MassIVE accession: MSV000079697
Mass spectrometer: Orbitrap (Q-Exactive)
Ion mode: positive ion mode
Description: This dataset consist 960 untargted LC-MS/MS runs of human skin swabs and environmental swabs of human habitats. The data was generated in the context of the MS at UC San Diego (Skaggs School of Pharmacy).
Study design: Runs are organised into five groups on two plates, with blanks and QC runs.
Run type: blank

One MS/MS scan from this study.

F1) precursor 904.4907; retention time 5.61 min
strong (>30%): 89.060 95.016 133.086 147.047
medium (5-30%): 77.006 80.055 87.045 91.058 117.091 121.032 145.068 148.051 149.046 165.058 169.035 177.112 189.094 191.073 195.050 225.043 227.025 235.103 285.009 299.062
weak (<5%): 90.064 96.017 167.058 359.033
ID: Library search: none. No formula scored well. By mass alone: 149.046 C6H5N4O+, 117.091 C6H13O2+, 89.060 C4H9O2+, 87.045 C4H7O2+. Often a marker: 89.060 (polyethylene glycol unit); isomers are possible.
